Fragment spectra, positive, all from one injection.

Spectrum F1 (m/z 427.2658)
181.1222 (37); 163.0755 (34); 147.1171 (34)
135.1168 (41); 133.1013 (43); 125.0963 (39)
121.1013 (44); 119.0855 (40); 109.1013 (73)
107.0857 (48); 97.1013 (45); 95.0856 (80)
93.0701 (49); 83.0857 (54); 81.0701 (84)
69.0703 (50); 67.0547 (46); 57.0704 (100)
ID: Fragments with one fitting formula: 147.1171 C11H15+, 135.1168 C10H15+, 133.1013 C10H13+, 119.0855 C9H11+, 109.1013 C8H13+, 107.0857 C8H11+, 97.1013 C7H13+, 95.0856 C7H11+, 93.0701 C7H9+, 83.0857 C6H11+, 81.0701 C6H9+, 69.0703 C5H9+, 67.0547 C5H7+, 57.0704 C4H9+. Formula candidates: C21H40NaO7+, score 0.12. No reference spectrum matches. RT = 360 s

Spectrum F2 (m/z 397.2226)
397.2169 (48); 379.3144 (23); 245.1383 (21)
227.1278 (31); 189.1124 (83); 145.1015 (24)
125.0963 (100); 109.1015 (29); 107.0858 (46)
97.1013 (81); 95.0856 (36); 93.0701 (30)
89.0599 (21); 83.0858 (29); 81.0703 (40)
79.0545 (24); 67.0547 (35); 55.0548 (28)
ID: Ion formula probably C21H33O7+. Another ion of the same compound would help confirm this. Confidence 0.75. RT = 361 s.
Assigned peaks: 55.0548 = C4H7+; 67.0547 = C5H7+; 79.0545 = C6H7+; 81.0703 = C6H9+; 83.0858 = C6H11+; 89.0599 = C4H9O2+; 93.0701 = C7H9+; 95.0856 = C7H11+; 97.1013 = C7H13+; 107.0858 = C8H11+; 109.1015 = C8H13+; 145.1015 = C11H13+; 189.1124 = C9H17O4+; 227.1278 = C12H19O4+; 245.1383 = C12H21O5+

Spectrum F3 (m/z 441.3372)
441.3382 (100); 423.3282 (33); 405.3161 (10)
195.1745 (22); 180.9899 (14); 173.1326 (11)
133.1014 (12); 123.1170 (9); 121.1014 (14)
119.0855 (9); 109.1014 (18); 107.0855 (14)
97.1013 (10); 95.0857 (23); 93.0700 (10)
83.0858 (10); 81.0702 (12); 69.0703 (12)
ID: Ion formula C29H45O3+; adduct and structure open. Confidence 1.00. RT = 361 s.
Assigned peaks: 69.0703 = C5H9+; 81.0702 = C6H9+; 83.0858 = C6H11+; 93.0700 = C7H9+; 95.0857 = C7H11+; 97.1013 = C7H13+; 107.0855 = C8H11+; 109.1014 = C8H13+; 119.0855 = C9H11+; 123.1170 = C9H15+; 133.1014 = C10H13+; 173.1326 = C13H17+; 195.1745 = C13H23O+; 405.3161 = C29H41O+ (loss of 2 H2O); 441.3382 = precursor

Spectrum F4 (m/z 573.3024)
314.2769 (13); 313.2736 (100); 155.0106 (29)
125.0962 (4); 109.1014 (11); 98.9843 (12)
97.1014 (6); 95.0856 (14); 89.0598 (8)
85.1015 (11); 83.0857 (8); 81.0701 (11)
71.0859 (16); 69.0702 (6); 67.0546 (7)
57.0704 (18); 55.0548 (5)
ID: Probably LPI 16:0, C25H49O12P, as [M+H]+. Confidence 0.77. RT = 364 s.
Assigned peaks: 55.0548 = C4H7+; 57.0704 = C4H9+; 67.0546 = C5H7+; 69.0702 = C5H9+; 71.0859 = C5H11+; 81.0701 = C6H9+; 83.0857 = C6H11+; 85.1015 = C6H13+; 89.0598 = C4H9O2+; 95.0856 = C7H11+; 97.1014 = C7H13+; 98.9843 = H4O4P+; 109.1014 = C8H13+; 155.0106 = C3H8O5P+; 313.2736 = C19H37O3+

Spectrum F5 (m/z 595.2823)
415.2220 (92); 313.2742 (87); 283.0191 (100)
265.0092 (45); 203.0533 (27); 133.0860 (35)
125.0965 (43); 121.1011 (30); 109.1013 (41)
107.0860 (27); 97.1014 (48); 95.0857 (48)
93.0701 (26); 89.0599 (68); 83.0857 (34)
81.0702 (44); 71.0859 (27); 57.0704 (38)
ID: A weak lead: LPI 16:0, C25H49O12P, [M+Na]+. Another ion of the same compound would help confirm this. Confidence 0.64. RT = 365 s.
Assigned peaks: 57.0704 = C4H9+; 71.0859 = C5H11+; 81.0702 = C6H9+; 83.0857 = C6H11+; 89.0599 = C4H9O2+; 93.0701 = C7H9+; 95.0857 = C7H11+; 97.1014 = C7H13+; 107.0860 = C8H11+; 109.1013 = C8H13+; 133.0860 = C6H13O3+; 203.0533 = C6H12NaO6+; 265.0092 = C6H11NaO8P+; 283.0191 = C6H13NaO9P+; 313.2742 = C19H37O3+; 415.2220 = C19H37NaO6P+

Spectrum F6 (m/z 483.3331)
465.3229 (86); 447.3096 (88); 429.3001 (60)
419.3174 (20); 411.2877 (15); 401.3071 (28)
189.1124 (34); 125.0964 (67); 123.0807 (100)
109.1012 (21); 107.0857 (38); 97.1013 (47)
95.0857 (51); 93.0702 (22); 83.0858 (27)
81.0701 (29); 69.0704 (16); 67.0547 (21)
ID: Ion formula probably C27H47O7+. This scan alone may not settle the call. Confidence 0.89. RT = 365 s.
Assigned peaks: 67.0547 = C5H7+; 69.0704 = C5H9+; 81.0701 = C6H9+; 83.0858 = C6H11+; 93.0702 = C7H9+; 95.0857 = C7H11+; 97.1013 = C7H13+; 107.0857 = C8H11+; 109.1012 = C8H13+; 123.0807 = C8H11O+; 189.1124 = C9H17O4+; 419.3174 = C26H43O4+ (loss of CH2O2 + H2O); 429.3001 = C27H41O4+ (loss of 3 H2O); 447.3096 = C27H43O5+ (loss of 2 H2O); 465.3229 = C27H45O6+ (loss of H2O)

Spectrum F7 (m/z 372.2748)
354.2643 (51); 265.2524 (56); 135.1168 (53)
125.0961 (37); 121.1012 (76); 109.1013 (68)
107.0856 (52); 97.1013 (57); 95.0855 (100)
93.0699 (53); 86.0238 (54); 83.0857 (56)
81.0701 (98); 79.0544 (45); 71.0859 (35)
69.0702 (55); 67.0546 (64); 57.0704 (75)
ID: A weak lead: Cer 20:2;O4, C20H37NO5, [M+H]+. Confidence 0.54. RT = 372 s.
Assigned peaks: 57.0704 = C4H9+; 67.0546 = C5H7+; 69.0702 = C5H9+; 71.0859 = C5H11+; 79.0544 = C6H7+; 81.0701 = C6H9+; 83.0857 = C6H11+; 86.0238 = C3H4NO2+; 93.0699 = C7H9+; 95.0855 = C7H11+; 97.1013 = C7H13+; 107.0856 = C8H11+; 109.1013 = C8H13+; 135.1168 = C10H15+; 265.2524 = C18H33O+; 354.2643 = C20H36NO4+ (loss of H2O)

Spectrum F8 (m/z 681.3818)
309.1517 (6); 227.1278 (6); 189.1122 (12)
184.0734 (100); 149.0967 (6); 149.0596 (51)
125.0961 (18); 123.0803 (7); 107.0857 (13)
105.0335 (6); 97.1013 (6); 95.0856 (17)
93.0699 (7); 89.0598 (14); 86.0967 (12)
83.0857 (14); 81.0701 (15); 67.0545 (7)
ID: Fragments with one fitting formula: 149.0967 C10H13O+, 123.0803 C8H11O+, 107.0857 C8H11+, 97.1013 C7H13+, 95.0856 C7H11+, 93.0699 C7H9+, 89.0598 C4H9O2+, 86.0967 C5H12N+, 83.0857 C6H11+, 81.0701 C6H9+, 67.0545 C5H7+. No confident formula. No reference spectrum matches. RT = 372 s

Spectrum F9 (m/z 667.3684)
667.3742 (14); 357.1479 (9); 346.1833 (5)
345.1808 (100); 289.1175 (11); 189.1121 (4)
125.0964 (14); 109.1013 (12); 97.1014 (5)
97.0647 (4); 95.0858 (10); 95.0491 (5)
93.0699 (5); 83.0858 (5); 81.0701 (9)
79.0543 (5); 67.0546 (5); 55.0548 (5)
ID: Tentatively butyl 3-dibutoxyphosphorylpropanoate, CCCCOC(=O)CCP(=O)(OCCCC)OCCCC (C15H31O5P, [2M+Na]+). Another ion of the same compound would help confirm this. Confidence 0.64. RT = 373 s.
Assigned peaks: 55.0548 = C4H7+; 67.0546 = C5H7+; 79.0543 = C6H7+; 81.0701 = C6H9+; 83.0858 = C6H11+; 93.0699 = C7H9+; 95.0491 = C6H7O+; 95.0858 = C7H11+; 97.0647 = C6H9O+; 97.1014 = C7H13+; 109.1013 = C8H13+; 189.1121 = C9H17O4+; 289.1175 = C11H23NaO5P+; 345.1808 = C15H31NaO5P+; 667.3742 = precursor

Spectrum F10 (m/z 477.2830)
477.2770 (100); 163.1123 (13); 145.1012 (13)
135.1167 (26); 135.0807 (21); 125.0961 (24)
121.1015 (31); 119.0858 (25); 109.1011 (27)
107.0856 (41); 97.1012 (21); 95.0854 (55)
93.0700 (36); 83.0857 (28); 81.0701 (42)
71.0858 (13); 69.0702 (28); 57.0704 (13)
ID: Fragments with one fitting formula: 163.1123 C11H15O+, 145.1012 C11H13+, 135.1167 C10H15+, 135.0807 C9H11O+, 119.0858 C9H11+, 109.1011 C8H13+, 107.0856 C8H11+, 97.1012 C7H13+, 95.0854 C7H11+, 93.0700 C7H9+, 83.0857 C6H11+, 81.0701 C6H9+, 71.0858 C5H11+, 69.0702 C5H9+, 57.0704 C4H9+. Formula candidates: C27H41O7+, score 0.26. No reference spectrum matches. RT = 373 s

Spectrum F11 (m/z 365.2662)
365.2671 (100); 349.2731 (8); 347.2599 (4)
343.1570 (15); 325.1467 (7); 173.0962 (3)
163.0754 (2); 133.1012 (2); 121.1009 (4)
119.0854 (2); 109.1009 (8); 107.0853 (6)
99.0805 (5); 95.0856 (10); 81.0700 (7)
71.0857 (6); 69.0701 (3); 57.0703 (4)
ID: Fragments with one fitting formula: 133.1012 C10H13+, 119.0854 C9H11+, 109.1009 C8H13+, 107.0853 C8H11+, 99.0805 C6H11O+, 95.0856 C7H11+, 81.0700 C6H9+, 71.0857 C5H11+, 69.0701 C5H9+, 57.0703 C4H9+. No confident formula. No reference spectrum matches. RT = 375 s

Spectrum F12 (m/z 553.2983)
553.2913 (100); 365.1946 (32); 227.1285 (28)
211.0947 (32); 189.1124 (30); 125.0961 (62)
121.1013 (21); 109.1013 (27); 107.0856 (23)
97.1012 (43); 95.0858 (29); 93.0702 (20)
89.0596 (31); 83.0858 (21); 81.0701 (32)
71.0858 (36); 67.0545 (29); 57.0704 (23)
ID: Fragments with one fitting formula: 109.1013 C8H13+, 107.0856 C8H11+, 97.1012 C7H13+, 95.0858 C7H11+, 93.0702 C7H9+, 89.0596 C4H9O2+, 83.0858 C6H11+, 81.0701 C6H9+, 71.0858 C5H11+, 67.0545 C5H7+, 57.0704 C4H9+. Possible markers: 89.0596 (polyethylene glycol unit). Formula candidates: C27H46NaO10+, score 0.30. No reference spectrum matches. RT = 376 s

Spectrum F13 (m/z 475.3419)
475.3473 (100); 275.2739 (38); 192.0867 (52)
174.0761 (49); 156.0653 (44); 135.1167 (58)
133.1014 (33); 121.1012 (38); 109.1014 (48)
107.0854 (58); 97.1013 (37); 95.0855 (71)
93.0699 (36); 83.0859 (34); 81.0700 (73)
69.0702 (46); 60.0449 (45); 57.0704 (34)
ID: Fragments with one fitting formula: 156.0653 C7H10NO3+, 135.1167 C10H15+, 133.1014 C10H13+, 109.1014 C8H13+, 107.0854 C8H11+, 97.1013 C7H13+, 95.0855 C7H11+, 93.0699 C7H9+, 83.0859 C6H11+, 81.0700 C6H9+, 69.0702 C5H9+, 60.0449 C2H6NO+, 57.0704 C4H9+. No confident formula. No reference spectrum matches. RT = 377 s

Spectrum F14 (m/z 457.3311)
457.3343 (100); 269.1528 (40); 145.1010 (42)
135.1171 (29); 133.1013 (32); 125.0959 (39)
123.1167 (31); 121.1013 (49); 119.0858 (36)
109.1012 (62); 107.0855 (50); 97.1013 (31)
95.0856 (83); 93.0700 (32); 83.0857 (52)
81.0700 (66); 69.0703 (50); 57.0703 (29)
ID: Likely formula C29H44O4 ([M+H]+, ion C29H45O4+). This scan alone may not settle the call. Confidence 0.73. RT = 378 s.
Assigned peaks: 57.0703 = C4H9+; 69.0703 = C5H9+; 81.0700 = C6H9+; 83.0857 = C6H11+; 93.0700 = C7H9+; 95.0856 = C7H11+; 97.1013 = C7H13+; 107.0855 = C8H11+; 109.1012 = C8H13+; 119.0858 = C9H11+; 123.1167 = C9H15+; 133.1013 = C10H13+; 135.1171 = C10H15+; 145.1010 = C11H13+; 269.1528 = C18H21O2+; 457.3343 = precursor
Ranked candidates for C29H44O4 [M+H]+: CC(=CCCC(C)=CCCC1(C)CCc2c(C)c(O)c(C)c(C)c2O1)CCC=C(CO)CO, p=13%; CC(=CCCC1(C)CCc2c(C)c(O)c(C)c(C)c2O1)CCC=C(C)CCCC(C)C(=O)O (in silico), p=4%; not listed, p=83%

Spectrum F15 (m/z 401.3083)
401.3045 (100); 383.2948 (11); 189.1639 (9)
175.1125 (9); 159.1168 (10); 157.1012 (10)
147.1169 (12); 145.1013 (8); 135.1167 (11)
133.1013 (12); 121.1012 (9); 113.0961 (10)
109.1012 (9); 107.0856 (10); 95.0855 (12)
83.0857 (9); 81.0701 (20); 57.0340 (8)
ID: Formula candidates: C23H45O3S+, score 0.65. If C23H45O3S+: assigned ions: 189.1639 C14H21+, 175.1125 C12H15O+, 159.1168 C12H15+, 157.1012 C12H13+, 147.1169 C11H15+, 145.1013 C11H13+, 135.1167 C10H15+, 133.1013 C10H13+, 113.0961 C7H13O+, 109.1012 C8H13+, 107.0856 C8H11+, 95.0855 C7H11+, 83.0857 C6H11+, 81.0701 C6H9+, 57.0340 C3H5O+. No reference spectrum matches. RT = 379 s

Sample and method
Instrument: Q Exactive
Method: C18 RP-UHPLC Q Exactive positive
Run type: blank
Data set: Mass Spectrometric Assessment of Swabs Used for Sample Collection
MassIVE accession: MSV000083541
